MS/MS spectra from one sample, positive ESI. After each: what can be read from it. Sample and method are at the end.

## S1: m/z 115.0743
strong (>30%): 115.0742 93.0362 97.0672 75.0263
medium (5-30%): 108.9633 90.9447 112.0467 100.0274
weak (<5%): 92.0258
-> Ion formula C6H11O2+; adduct and structure open. A better scan would help confirm this. RT 0.5 min.

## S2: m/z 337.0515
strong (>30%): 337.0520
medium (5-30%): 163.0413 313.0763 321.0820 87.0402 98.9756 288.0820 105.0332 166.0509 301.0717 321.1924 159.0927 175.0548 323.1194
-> Ion formula C13H14NaO9+; adduct and structure open. This ion alone may not settle the call. RT 0.7 min.

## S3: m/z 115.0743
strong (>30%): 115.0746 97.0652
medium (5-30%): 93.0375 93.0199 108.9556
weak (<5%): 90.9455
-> C6H11O2+; most likely C6H10O2 as [M+H]+. No structure assigned. Confidence 0.89. RT 1.1 min.
Structure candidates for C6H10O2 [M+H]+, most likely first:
Hexane-2,5-dione, CC(=O)CCC(C)=O: 0.18
5-Hexanolide, CC1CCCC(=O)O1: 0.04
Gamma-Caprolactone, CCC1CCC(=O)O1: 0.03
not listed: 0.75
Peaks:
97.0652 = C6H9O+
115.0746 = C6H11O2+ precursor

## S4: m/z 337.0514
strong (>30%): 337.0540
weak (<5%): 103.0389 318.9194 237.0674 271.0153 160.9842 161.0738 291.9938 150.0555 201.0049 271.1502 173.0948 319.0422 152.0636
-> Ion formula C13H14NaO9+; adduct and structure open. This ion alone may not settle the call. RT 1.1 min.

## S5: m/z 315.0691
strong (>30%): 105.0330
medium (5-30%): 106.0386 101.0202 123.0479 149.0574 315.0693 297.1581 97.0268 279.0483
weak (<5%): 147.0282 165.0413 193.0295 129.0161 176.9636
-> Tentative composition C13H15O9+. This ion alone may not settle the call. Confidence 0.76. RT 1.2 min.
Peaks:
97.0268 = C5H5O2+
105.0330 = C7H5O+
147.0282 = C5H7O5+
279.0483 = C13H11O7+
315.0693 = C13H15O9+ precursor

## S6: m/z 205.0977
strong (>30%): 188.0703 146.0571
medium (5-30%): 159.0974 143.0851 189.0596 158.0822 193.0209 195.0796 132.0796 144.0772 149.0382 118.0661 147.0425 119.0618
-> C11H13N2O2+; most likely C11H12N2O2 as [M+H]+. No structure assigned. RT 1.2 min.

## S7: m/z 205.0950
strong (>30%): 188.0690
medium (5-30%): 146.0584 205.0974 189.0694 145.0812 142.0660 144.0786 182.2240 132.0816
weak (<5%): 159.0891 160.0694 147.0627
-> Likely Tryptophan, NC(Cc1c[nH]c2ccccc12)C(=O)O (C11H12N2O2, [M+H]+). A better scan would help confirm this. Confidence 0.84. RT 1.2 min.
Structure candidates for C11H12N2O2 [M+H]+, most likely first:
Tryptophan, NC(Cc1c[nH]c2ccccc12)C(=O)O: 0.84
not listed: 0.16
Peaks:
132.0816 = C9H10N+
142.0660 = C10H8N+
146.0584 = C9H8NO+
188.0690 = C11H10NO2+
205.0974 = C11H13N2O2+ precursor

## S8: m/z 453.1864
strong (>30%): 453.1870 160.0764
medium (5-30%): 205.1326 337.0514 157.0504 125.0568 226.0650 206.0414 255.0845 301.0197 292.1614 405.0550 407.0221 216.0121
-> C21H29N2O9+; most likely C21H28N2O9 as [M+H]+. No structure assigned. A better scan would help confirm this. Confidence 0.92. RT 1.3 min.
Peaks:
157.0504 = C7H9O4+
160.0764 = C10H10NO+
205.1326 = C12H17N2O+
216.0121 = C7H6NO7+
255.0845 = C12H15O6+
337.0514 = C15H13O9+
453.1870 = C21H29N2O9+ precursor

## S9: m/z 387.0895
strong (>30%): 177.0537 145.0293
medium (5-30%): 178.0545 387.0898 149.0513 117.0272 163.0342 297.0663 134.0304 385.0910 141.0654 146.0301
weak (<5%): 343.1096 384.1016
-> C16H19O11+; most likely C16H18O11 as [M+H]+. No structure assigned. A better scan would help confirm this. Confidence 0.92. RT 1.3 min.
Structure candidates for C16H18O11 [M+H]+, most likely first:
O-Feruloylgalactaric acid, COc1cc(C=CC(=O)OC(C(=O)O)C(O)C(O)C(O)C(=O)O)ccc1O: 0.26
not listed: 0.74
Peaks:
145.0293 = C9H5O2+
177.0537 = C10H9O3+
387.0898 = C16H19O11+ precursor

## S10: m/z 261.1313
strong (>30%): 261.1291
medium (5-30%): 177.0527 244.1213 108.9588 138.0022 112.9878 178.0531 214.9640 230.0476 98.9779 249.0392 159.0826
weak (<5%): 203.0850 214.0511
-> Ion formula C10H22NaO6+; adduct and structure open. This ion alone may not settle the call. RT 1.3 min.

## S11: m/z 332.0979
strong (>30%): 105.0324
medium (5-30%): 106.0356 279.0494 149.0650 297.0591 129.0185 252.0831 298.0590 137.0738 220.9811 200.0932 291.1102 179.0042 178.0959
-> C13H18NO9+; most likely C13H14O9 as [M+NH4]+. No structure assigned. A better scan would help confirm this. Confidence 0.93. RT 1.3 min.
Structure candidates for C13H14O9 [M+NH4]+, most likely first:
2-benzoyloxy-3,4,5-trihydroxyhexanedioic acid, O=C(OC(C(=O)O)C(O)C(O)C(O)C(=O)O)c1ccccc1: 0.45
O=C(OC(C(O)C(=O)O)C(O)C(O)C(=O)O)c1ccccc1 (in silico): 0.04
not listed: 0.51
Peaks:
105.0324 = C7H5O+
129.0185 = C5H5O4+
279.0494 = C13H11O7+
297.0591 = C13H13O8+

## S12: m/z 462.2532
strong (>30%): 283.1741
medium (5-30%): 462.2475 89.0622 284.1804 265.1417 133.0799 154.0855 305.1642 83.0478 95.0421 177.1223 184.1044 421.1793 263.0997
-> C18H40NO12+; most likely C18H36O12 as [M+NH4]+. No structure assigned. Likely class: Organooxygen compounds. A better scan would help confirm this. Confidence 0.92. RT 1.4 min.
Structure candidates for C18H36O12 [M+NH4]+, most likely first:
OCCOCCOCCOCCOCCOCCOC1OC(CO)C(O)C(O)C1O (in silico): 0.18
not listed: 0.82
Peaks:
83.0478 = C5H7O+
154.0855 = C8H12NO2+
283.1741 = C12H27O7+
462.2475 = C18H40NO12+ precursor

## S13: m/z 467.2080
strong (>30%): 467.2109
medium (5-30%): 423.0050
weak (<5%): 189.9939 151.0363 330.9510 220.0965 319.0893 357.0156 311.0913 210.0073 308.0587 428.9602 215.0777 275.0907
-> Ion formula C18H36NaO12+; adduct and structure open. This ion alone may not settle the call. RT 1.4 min.

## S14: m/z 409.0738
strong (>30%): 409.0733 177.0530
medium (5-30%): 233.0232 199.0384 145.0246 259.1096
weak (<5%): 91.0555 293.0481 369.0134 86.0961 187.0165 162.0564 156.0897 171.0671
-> Likely O-Feruloylgalactaric acid, COc1cc(C=CC(=O)OC(C(=O)O)C(O)C(O)C(O)C(=O)O)ccc1O (C16H18O11, [M+Na]+). A better scan would help confirm this. Confidence 0.80. RT 1.5 min.
Structure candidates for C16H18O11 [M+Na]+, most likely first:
O-Feruloylgalactaric acid, COc1cc(C=CC(=O)OC(C(=O)O)C(O)C(O)C(O)C(=O)O)ccc1O: 0.80
not listed: 0.20
Peaks:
145.0246 = C7H6NaO2+
199.0384 = C12H7O3+
409.0733 = C16H18NaO11+ precursor

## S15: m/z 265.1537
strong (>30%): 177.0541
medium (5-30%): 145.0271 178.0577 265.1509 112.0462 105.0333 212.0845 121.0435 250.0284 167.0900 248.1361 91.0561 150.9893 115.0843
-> [M+H]+ of C14H20N2O3; best candidate, uncertain: Feruloylputrescine, COc1cc(C=CC(=O)NCCCCN)ccc1O. Likely class: Cinnamic acids and derivatives. Confidence 0.52. RT 1.5 min.
Structure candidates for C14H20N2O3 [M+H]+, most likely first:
Feruloylputrescine, COc1cc(C=CC(=O)NCCCCN)ccc1O: 0.52
COc1ccc(C=CC(=O)NCCCCN)cc1O: 0.07
not listed: 0.41
Peaks:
105.0333 = C7H5O+
145.0271 = C9H5O2+
177.0541 = C10H9O3+
265.1509 = C14H21N2O3+ precursor

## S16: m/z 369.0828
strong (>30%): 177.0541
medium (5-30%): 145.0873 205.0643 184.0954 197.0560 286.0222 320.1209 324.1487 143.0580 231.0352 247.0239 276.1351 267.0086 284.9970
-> C16H17O10+; most likely C16H16O10 as [M+H]+. No structure assigned. A better scan would help confirm this. Confidence 0.74. RT 1.5 min.
Peaks:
177.0541 = C10H9O3+
205.0643 = C15H9O+
231.0352 = C5H11O10+
247.0239 = C12H7O6+

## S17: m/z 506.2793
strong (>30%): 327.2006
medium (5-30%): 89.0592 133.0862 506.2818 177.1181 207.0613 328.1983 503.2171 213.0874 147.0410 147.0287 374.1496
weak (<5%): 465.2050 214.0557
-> C20H44NO13+; most likely C20H40O13 as [M+NH4]+. No structure assigned. Likely class: Organooxygen compounds. A better scan would help confirm this. Confidence 0.87. RT 1.5 min.
Structure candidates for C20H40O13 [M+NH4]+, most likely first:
OCCOCCOCCOCCOCCOCCOCCOC1OC(CO)C(O)C(O)C1O (in silico): 0.16
not listed: 0.84
Peaks:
89.0592 = C4H9O2+
133.0862 = C6H13O3+
147.0287 = C5H7O5+
214.0557 = C5H12NO8+
327.2006 = C14H31O8+
328.1983 = C13H30NO8+
506.2818 = C20H44NO13+ precursor

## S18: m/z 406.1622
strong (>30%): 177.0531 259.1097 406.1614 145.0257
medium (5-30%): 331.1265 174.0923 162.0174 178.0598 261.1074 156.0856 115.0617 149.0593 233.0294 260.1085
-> Ion formula C24H24NO5+; adduct and structure open. A better scan would help confirm this. Confidence 0.90. RT 1.6 min.
Peaks:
149.0593 = C9H9O2+
174.0923 = C11H12NO+
177.0531 = C10H9O3+
259.1097 = C19H15O+
260.1085 = C18H14NO+
406.1614 = C24H24NO5+ precursor

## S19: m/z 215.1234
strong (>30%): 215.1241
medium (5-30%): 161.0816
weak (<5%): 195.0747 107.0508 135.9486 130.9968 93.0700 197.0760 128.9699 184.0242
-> Tentative composition C9H20NaO4+. This ion alone may not settle the call. RT 1.6 min.

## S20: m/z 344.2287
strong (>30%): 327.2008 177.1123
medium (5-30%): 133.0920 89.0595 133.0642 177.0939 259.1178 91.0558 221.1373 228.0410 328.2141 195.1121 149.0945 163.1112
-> Likely heptaethylene glycol, OCCOCCOCCOCCOCCOCCOCCO (C14H30O8, [M+NH4]+). Likely class: Organooxygen compounds. A better scan would help confirm this. Confidence 0.89. RT 1.6 min.
Structure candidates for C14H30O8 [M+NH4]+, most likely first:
heptaethylene glycol, OCCOCCOCCOCCOCCOCCOCCO: 0.89
not listed: 0.11
Peaks:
89.0595 = C4H9O2+
133.0642 = C9H9O+
149.0945 = C10H13O+
163.1112 = C11H15O+
177.1123 = C8H17O4+
327.2008 = C14H31O8+

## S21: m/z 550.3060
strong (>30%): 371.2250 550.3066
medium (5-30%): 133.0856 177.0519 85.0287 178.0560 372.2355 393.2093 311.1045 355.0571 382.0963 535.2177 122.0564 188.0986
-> C22H48NO14+; most likely C22H44O14 as [M+NH4]+. No structure assigned. A better scan would help confirm this. Confidence 0.88. RT 1.7 min.
Structure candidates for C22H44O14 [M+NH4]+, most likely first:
OCCOCCOCCOCCOCCOCCOCCOCCOC1OC(CO)C(O)C(O)C1O (in silico): 0.16
not listed: 0.84
Peaks:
85.0287 = C4H5O2+
133.0856 = C6H13O3+
371.2250 = C16H35O9+
372.2355 = C19H34NO6+
550.3066 = C22H48NO14+ precursor

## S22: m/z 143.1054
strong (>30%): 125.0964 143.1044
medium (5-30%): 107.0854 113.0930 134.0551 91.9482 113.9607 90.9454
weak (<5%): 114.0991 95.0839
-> C8H15O2+; most likely C8H14O2 as [M+H]+. No structure assigned. A better scan would help confirm this. Confidence 0.89. RT 1.7 min.
Structure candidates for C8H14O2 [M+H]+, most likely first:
gamma-Octanolactone, CCCCC1CCC(=O)O1: 0.31
2,5-dimethyl-4-oxohexanal, CC(C=O)CC(=O)C(C)C: 0.04
2-ethyl-2-methyloxan-3-one, CCC1(C)OCCCC1=O: 0.03
not listed: 0.62
Peaks:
95.0839 = C7H11+
107.0854 = C8H11+
125.0964 = C8H13O+
143.1044 = C8H15O2+ precursor

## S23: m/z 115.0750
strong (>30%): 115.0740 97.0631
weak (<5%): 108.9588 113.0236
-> C6H11O2+; most likely C6H10O2 as [M+H]+. No structure assigned. Confidence 0.77. RT 1.7 min.
Peaks:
97.0631 = C6H9O+
115.0740 = C6H11O2+ precursor

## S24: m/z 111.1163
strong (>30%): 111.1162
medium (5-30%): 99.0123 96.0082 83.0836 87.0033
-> Tentative composition C8H15+. A better scan would help confirm this. RT 1.7 min.

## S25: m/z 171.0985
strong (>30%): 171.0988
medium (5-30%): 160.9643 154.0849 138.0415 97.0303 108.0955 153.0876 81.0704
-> Tentative composition C7H16NaO3+. This ion alone may not settle the call. RT 1.8 min.

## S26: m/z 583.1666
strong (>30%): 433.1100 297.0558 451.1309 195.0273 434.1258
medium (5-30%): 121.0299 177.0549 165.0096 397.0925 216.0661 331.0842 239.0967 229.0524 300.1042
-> C26H31O15+; most likely C26H30O15 as [M+H]+. No structure assigned. A better scan would help confirm this. Confidence 0.87. RT 1.8 min.
Peaks:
177.0549 = C10H9O3+
195.0273 = C9H7O5+
229.0524 = C6H13O9+
331.0842 = C10H19O12+
397.0925 = C14H21O13+
433.1100 = C21H21O10+

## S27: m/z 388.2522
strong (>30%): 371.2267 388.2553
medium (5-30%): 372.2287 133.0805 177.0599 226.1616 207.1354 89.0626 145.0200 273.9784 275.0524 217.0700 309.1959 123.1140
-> Likely Octaethylene glycol, OCCOCCOCCOCCOCCOCCOCCOCCO (C16H34O9, [M+NH4]+). Likely class: Organooxygen compounds. A better scan would help confirm this. Confidence 0.85. RT 1.8 min.
Structure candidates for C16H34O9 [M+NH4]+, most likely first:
Octaethylene glycol, OCCOCCOCCOCCOCCOCCOCCOCCO: 0.85
not listed: 0.15
Peaks:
207.1354 = C13H19O2+
371.2267 = C16H35O9+
388.2553 = C16H38NO9+ precursor

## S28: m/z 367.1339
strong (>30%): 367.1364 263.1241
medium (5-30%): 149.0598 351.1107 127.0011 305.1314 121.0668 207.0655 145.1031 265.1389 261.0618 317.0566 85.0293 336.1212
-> Tentative composition C16H24NaO8+. A better scan would help confirm this. Confidence 0.68. RT 1.8 min.
Peaks:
85.0293 = C4H5O2+
149.0598 = C9H9O2+
207.0655 = C11H11O4+
261.0618 = C10H13O8+
263.1241 = C13H20NaO4+
265.1389 = C13H22NaO4+

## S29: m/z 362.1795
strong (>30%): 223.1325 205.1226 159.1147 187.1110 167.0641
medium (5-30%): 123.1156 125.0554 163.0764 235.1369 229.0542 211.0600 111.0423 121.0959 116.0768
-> C16H28NO8+; most likely C16H24O8 as [M+NH4]+. No structure assigned. A better scan would help confirm this. Confidence 0.81. RT 1.8 min.
Peaks:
111.0423 = C6H7O2+
123.1156 = C9H15+
159.1147 = C12H15+
187.1110 = C13H15O+
205.1226 = C13H17O2+
223.1325 = C13H19O3+

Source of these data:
Source: Citrus sinensis
MS platform: maXis 4G
Extract: ethanol (100%)
Material: leaf
Data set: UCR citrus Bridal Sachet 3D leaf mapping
